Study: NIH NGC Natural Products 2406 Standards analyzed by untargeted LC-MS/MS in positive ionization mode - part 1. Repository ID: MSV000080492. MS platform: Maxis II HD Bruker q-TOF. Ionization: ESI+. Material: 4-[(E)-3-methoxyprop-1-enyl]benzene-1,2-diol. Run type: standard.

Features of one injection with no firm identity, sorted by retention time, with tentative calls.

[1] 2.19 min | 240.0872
223.061	100 C11H11O5+ loss of NH3
162.032	28
190.028	15
134.037	13
208.037	13
179.034	10 C9H7O4+ loss of C2H7NO
107.049	8 C7H7O+
207.031	8
163.038	7
178.026	4
106.041	4
78.046	4
105.034	4
135.044	4
Interpretation: [M+NH4]+ of C11H10O5; a weak lead is Isofraxidin, COc1cc2ccc(=O)oc2c(OC)c1O or something close to it. Confidence 0.58.

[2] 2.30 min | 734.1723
359.077	100 C18H15O8+
163.039	98 C9H7O3+
187.040	90 C11H7O3+
341.067	68 C18H13O7+
297.076	43 C17H13O5+
181.050	41 C9H9O4+
179.035	40 C9H7O4+
205.050	39 C11H9O4+
323.056	39 C18H11O6+
249.040	27 C12H9O6+
191.033	25 C10H7O4+
295.062	17 C17H11O5+
360.081	14
161.026	13
299.055	13 C16H11O6+
135.046	12 C8H7O2+
151.039	11 C8H7O3+
324.062	10
253.050	10 C15H9O4+
133.027	10 C8H5O2+
342.071	10
123.044	8 C7H7O2+
136.051	8
107.048	8 C7H7O+
188.044	8
159.045	8 C10H7O2+
255.065	8 C15H11O4+
206.054	7
Interpretation: [2M+NH4]+ of C18H14O8; probably O=C(O)C=Cc1ccc2c(c1)OC(C(=O)O)C(c1ccc(O)c(O)c1)O2 or a near isomer. Another ion of the same compound would help confirm this. Confidence 0.74.

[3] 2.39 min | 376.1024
163.039	100 C9H7O3+
341.066	46 C18H13O7+ loss of H2O + NH3
187.040	40 C11H7O3+
191.033	31 C10H7O4+
323.059	28 C18H11O6+ loss of 2 H2O + NH3
135.044	24 C8H7O2+
133.027	24 C8H5O2+
165.072	22
131.050	19 C9H7O+
181.052	18
179.035	18 C9H7O4+
164.042	18
136.055	17
161.023	16 C9H5O3+
123.044	15 C7H7O2+
162.036	13
188.045	12
159.041	12
105.032	12 C7H5O+
173.025	10
205.050	10 C11H9O4+
250.071	10 C12H12NO5+
221.058	10 C15H9O2+
251.067	9
117.035	9 C8H5O+
231.033	9
249.057	8 C16H9O3+
169.065	8 C12H9O+
Interpretation: [M+NH4]+ of C18H14O8; probably O=C(O)C=Cc1ccc2c(c1)OC(C(=O)O)C(c1ccc(O)c(O)c1)O2 or a near isomer. Confidence 0.84.
Chance of each structure for C18H14O8 [M+NH4]+: O=C(O)C=Cc1ccc2c(c1)OC(C(=O)O)C(c1ccc(O)c(O)c1)O2: 0.20; O=C(O)C=Cc1ccc2c(c1)OC(C(=O)O)C(c1cc(O)cc(O)c1)O2: 0.11; O=C(O)C=Cc1ccc2c(c1)OC(c1cc(O)cc(O)c1)C(C(=O)O)O2: 0.10; O=C(O)C=Cc1cc(O)c2c(c1)C(c1ccc(O)c(O)c1)C(C(=O)O)O2: 0.05; O=C(O)C=Cc1ccc2c(c1)OC(c1ccc(O)c(O)c1)C(C(=O)O)O2 (in silico): 0.04; none of these: 0.50

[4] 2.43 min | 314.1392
177.055	100 C10H9O3+ feruloyl acylium
145.030	61 C9H5O2+
121.065	50 C8H9O+
105.044	33
117.033	24 C8H5O+
103.053	17 C8H7+
89.040	16 C7H5+
93.072	15
314.142	11 C18H20NO4+ (precursor)
134.035	11
91.058	10
147.044	10 C9H7O2+ coumaroyl acylium
122.068	8
118.041	8
149.062	7
194.080	7 C10H12NO3+
142.985	6
136.043	5
257.161	5
97.063	5 C6H9O+
120.848	5
80.919	5
178.042	5
150.061	4
164.071	4 C9H10NO2+
204.067	4
208.006	4
118.065	3
Interpretation: Likely feruloyltyramine, COc1cc(C=CC(=O)NCCc2ccc(O)cc2)ccc1O (C18H19NO4, [M+H]+). Confidence 0.88.
Chance of each structure for C18H19NO4 [M+H]+: feruloyltyramine, COc1cc(C=CC(=O)NCCc2ccc(O)cc2)ccc1O: 0.88; none of these: 0.12

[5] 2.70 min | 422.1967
404.187	100 C25H26NO4+ loss of H2O
405.192	25
422.199	24 C25H28NO5+ (precursor)
374.140	17 C23H20NO4+ loss of C2H8O
372.161	5 C24H22NO3+ loss of CH6O2
306.149	4 C20H20NO2+
375.142	4
291.128	4
360.195	4
Interpretation: C25H28NO5+; most likely C25H27NO5 as [M+H]+. No structure assigned. Confidence 0.77.

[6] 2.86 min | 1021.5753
511.296	100
247.143	77
219.150	72 C13H19N2O+
265.157	43
512.300	34
120.081	30 C8H10N+
346.214	19
266.159	13
248.148	13
166.083	12
513.304	11
178.088	8 C10H12NO2+
171.143	7
493.275	7
159.953	6
466.307	6
461.239	6
291.186	5
807.216	5
208.071	5 C9H10N3O3+
333.112	4
220.153	4
499.144	4
448.274	4
187.068	4
536.128	4
121.080	4
569.297	3
Interpretation: Best ion formula, uncertain: C56H77N8O10+. Another ion of the same compound would help confirm this. Confidence 0.69.

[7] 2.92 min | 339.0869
321.076	100 C19H13O5+ loss of H2O
297.077	87 C17H13O5+ loss of C2H2O
255.066	54 C15H11O4+ loss of C4H4O2
293.079	43 C18H13O4+ loss of CH2O2
339.087	32 C19H15O6+ (precursor)
278.057	23
279.064	20 C17H11O4+ loss of C2H4O2
322.079	19
247.077	18 C17H11O2+ loss of C2H4O4
298.081	15
250.063	13
256.069	11
251.071	10 C16H11O3+ loss of C3H4O3
265.086	10 C17H13O3+ loss of C2H2O3
294.086	10
275.073	8 C18H11O3+ loss of CH2O2 + H2O
181.063	6 C13H9O+
201.070	6 C16H9+
219.081	5 C16H11O+
221.062	5 C15H9O2+
128.062	5
254.057	5
227.073	5 C14H11O3+
209.056	5
303.064	4 C19H11O4+ loss of 2 H2O
205.063	4 C15H9O+
213.055	4
248.084	4
Interpretation: [M+H]+ of C19H14O6; probably Rabelomycin, CC1(O)CC(=O)c2c(cc(O)c3c2C(=O)c2cccc(O)c2C3=O)C1 or a near isomer. Confidence 0.88.
Chance of each structure for C19H14O6 [M+H]+: Rabelomycin, CC1(O)CC(=O)c2c(cc(O)c3c2C(=O)c2cccc(O)c2C3=O)C1: 0.32; 1-acetyl-4,5-dihydroxy-2-(2-oxopropyl)anthracene-9,10-dione, CC(=O)Cc1cc(O)c2c(c1C(C)=O)C(=O)c1cccc(O)c1C2=O: 0.04; none of these: 0.64

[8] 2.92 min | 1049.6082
525.309	100
219.150	58 C13H19N2O+
120.080	50 C8H10N+
247.145	47
279.172	42
86.096	40 C5H12N+
526.310	28
233.165	16 C14H21N2O+
360.227	14
265.159	12
220.152	12
213.159	10
261.161	8
280.175	7
166.085	7
185.166	7 C10H21N2O+
361.231	7
378.239	6
527.315	5
248.146	5
219.113	4
234.169	4
121.080	3
Interpretation: C58H81N8O10+; most likely C29H40N4O5 as [2M+H]+. No structure assigned. Another ion of the same compound would help confirm this. Confidence 0.77.

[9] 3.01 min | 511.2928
120.081	100 C8H10N+
219.150	50 C13H19N2O+
247.145	34 C14H19N2O2+
265.156	24
346.216	15
511.296	8 C28H39N4O5+ (precursor)
121.083	8
166.088	7 C9H12NO2+
199.145	6 C10H19N2O2+
364.224	5
220.155	5
171.149	4 C9H19N2O+
266.158	4
248.148	4
Interpretation: [M+H]+ of C28H38N4O5; a weak lead is Bilaid A, CC(C)C(NC(=O)C(N)Cc1ccccc1)C(=O)NC(C(=O)NC(Cc1ccccc1)C(=O)O)C(C)C or something close to it. Confidence 0.69.
Chance of each structure for C28H38N4O5 [M+H]+: Bilaid A, CC(C)C(NC(=O)C(N)Cc1ccccc1)C(=O)NC(C(=O)NC(Cc1ccccc1)C(=O)O)C(C)C: 0.69; none of these: 0.31

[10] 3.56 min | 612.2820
612.284	100 C33H42NO10+ (precursor)
148.038	22 C8H6NO2+
202.050	10 C11H8NO3+
149.045	5 C5H9O5+
386.172	4
265.125	4 C18H17O2+
283.133	4 C18H19O3+
318.111	4 C20H16NO3+
170.107	3
106.028	3 C6H4NO+
122.058	3 C7H8NO+
404.191	3 C18H30NO9+
594.270	3 C33H40NO9+ loss of H2O
266.129	2
185.130	2
239.138	2
266.089	2 C9H16NO8+
211.077	2 C14H11O2+
197.059	2 C13H9O2+
506.220	2 C29H32NO7+
160.035	2
216.069	2 C5H14NO8+
189.052	2
197.094	2 C14H13O+
215.070	2 C13H11O3+
171.115	1 C13H15+
171.083	1
123.067	1 C4H11O4+
Interpretation: [M+H]+ of C33H41NO10; a weak lead is CCCC(=O)OC1CC2C(C)(COC(C)=O)C(OC(C)=O)CCC2(C)C2C(O)c3c(cc(-c4cccnc4)oc3=O)OC12C or something close to it. Class: Steroids and steroid derivatives. Confidence 0.51.
Chance of each structure for C33H41NO10 [M+H]+: CCCC(=O)OC1CC2C(C)(COC(C)=O)C(OC(C)=O)CCC2(C)C2C(O)c3c(cc(-c4cccnc4)oc3=O)OC12C: 0.10; CCCC(=O)OCC1(C)C(OC(C)=O)CCC2(C)C1CC(OC(C)=O)C1(C)Oc3cc(-c4cccnc4)oc(=O)c3C(O)C21: 0.06; CC(=O)OCC1(C)C(OC(=O)C(C)C)CCC2(C)C1CC(OC(C)=O)C1(C)Oc3cc(-c4cccnc4)oc(=O)c3C(O)C21: 0.06; CC(=O)OCC1(C)C(OC(C)=O)CCC2(C)C1CC(OC(=O)C(C)C)C1(C)Oc3cc(-c4cccnc4)oc(=O)c3C(O)C21: 0.05; CCCC(=O)OC1CCC2(C)C(CC(OC(C)=O)C3(C)Oc4cc(-c5cccnc5)oc(=O)c4C(O)C23)C1(C)COC(C)=O: 0.05; none of these: 0.68

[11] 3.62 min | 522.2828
337.273	100 C21H37O3+
98.985	22 H4O4P+
338.283	18 C17H41NO3P+
95.084	16 C7H11+
155.011	13
263.236	12 C18H31O+
173.025	11
121.102	8 C9H13+
353.198	7 C19H29O6+
522.282	7 C24H45NO9P+ (precursor)
350.279	6 C18H41NO3P+
135.113	6
88.039	6 C3H6NO2+
147.112	6
109.102	6 C8H13+
335.192	5
432.180	4
449.239	4
265.082	4 C10H18O6P+
109.067	4 C7H9O+
260.059	4
106.049	4
454.201	4
245.214	4
83.086	4
122.107	4
189.164	4
234.186	3
Interpretation: Tentatively the lipid LPS 18:2 (C24H44NO9P, [M+H]+). Confidence 0.63.

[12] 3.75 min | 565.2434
201.056	100 C12H9O3+
105.034	35 C7H5O+
385.182	33 C26H25O3+
265.086	30 C17H13O3+
403.198	24
239.071	22 C15H11O3+
147.044	21 C9H7O2+
386.186	12
445.209	11
185.135	11
239.144	9 C17H19O+
170.112	9
133.104	9
156.094	8
171.113	8
203.144	8 C14H19O+
505.218	8 C30H33O7+ loss of C2H4O2
177.055	8 C10H9O3+
163.039	8 C9H7O3+
157.102	7 C12H13+
253.089	7 C9H17O8+
265.122	6 C18H17O2+
241.086	6 C15H13O3+
266.092	6
107.087	6 C8H11+
185.095	6 C13H13O+
169.103	6 C13H13+
237.091	6 C16H13O2+
Interpretation: Ion formula C32H37O9+; adduct and structure open. Confidence 0.99.
Chance of each structure: Phenylpyropene A, CC(=O)OCC1(C)C(OC(C)=O)CCC2(C)C1CC(OC(C)=O)C1(C)Oc3cc(-c4ccccc4)oc(=O)c3C(O)C21 as [M+H-H2O]+: 0.30; 5-Olefin phenylpyropene A, CC(=O)OCC1(C)C(OC(C)=O)CCC2(C)C3=Cc4c(cc(-c5ccccc5)oc4=O)OC3(C)C(OC(C)=O)CC21 as [M+H]+: 0.21; none of these: 0.49

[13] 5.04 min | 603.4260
311.165	100 C20H23O3+
293.151	94 C20H21O2+
283.172	68 C19H23O2+
265.159	38 C19H21O+
227.109	32 C15H15O2+
223.113	32 C16H15O+
225.093	32 C15H13O2+
253.123	31 C17H17O2+
199.111	31 C14H15O+
155.087	30 C12H11+
236.119	27
183.122	24
225.131	23 C9H21O6+
211.113	23 C15H15O+
145.099	22
250.135	21
177.059	21
212.080	21
197.135	20
157.102	20 C12H13+
241.120	20 C16H17O2+
197.094	20 C14H13O+
241.161	19 C17H21O+
123.081	17 C8H11O+
133.101	17 C10H13+
294.159	17
269.155	16 C18H21O2+
210.102	16
Interpretation: Best ion formula, uncertain: C36H59O7+. Confidence 0.56.
Chance of each structure for C36H58O7 [M+H]+: C=C1C(=O)C23C(OC(=O)CCCCCCCCCCCCCCC)C1CCC2C12COC3(O)C(O)C1C(C)(C)CCC2O: 0.16; none of these: 0.84

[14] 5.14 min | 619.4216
225.127	100 C16H17O+
299.165	92 C19H23O3+
281.154	73 C19H21O2+
241.159	32 C17H21O+
239.144	21 C17H19O+
251.144	19 C18H19O+
226.131	17
133.100	17 C10H13+
253.159	15 C18H21O+
197.132	14 C15H17+
223.149	12 C17H19+
149.061	11 C9H9O2+
197.097	11 C14H13O+
300.170	11
271.170	10 C18H23O2+
282.157	10
240.148	10
167.071	10 C9H11O3+
121.065	9 C8H9O+
271.134	9 C17H19O3+
155.087	9 C12H11+
193.101	8 C15H13+
263.142	8 C19H19O+
209.094	8 C15H13O+
211.111	8 C15H15O+
195.081	8 C14H11O+
225.161	7
181.100	7 C14H13+
Interpretation: Best ion formula, uncertain: C36H59O8+. Confidence 0.52.

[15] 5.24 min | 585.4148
311.163	100 C20H23O3+
223.112	96 C16H15O+
293.157	80 C20H21O2+
265.159	55 C19H21O+
211.114	54
237.125	40 C17H17O+
195.117	39 C15H15+
194.107	35
109.101	32 C8H13+
225.126	29 C16H17O+
222.106	29
329.177	29 C20H25O4+
209.096	28 C15H13O+
197.135	27
171.079	26 C12H11O+
181.105	26
283.168	26 C19H23O2+
185.096	25 C13H13O+
169.099	24
395.217	24
191.089	23 C8H15O5+
247.161	22
137.095	22 C9H13O+
271.169	20 C18H23O2+
224.113	20
275.144	19 C20H19O+
195.090	18
235.112	18 C17H15O+
Interpretation: Best ion formula, uncertain: C36H57O6+. Confidence 0.54.

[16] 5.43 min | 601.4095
239.143	100 C17H19O+
299.164	48 C19H23O3+
211.151	23
240.147	20
267.138	20 C18H19O2+
225.129	12 C16H17O+
239.107	6 C16H15O2+
197.094	6
169.100	5 C13H13+
183.123	4
225.087	4
182.108	4
314.011	3
234.105	3
159.082	3
119.087	3
209.102	3
133.103	3
196.086	3
269.147	3
198.104	3
Interpretation: Best ion formula, uncertain: C36H57O7+. Confidence 0.52.
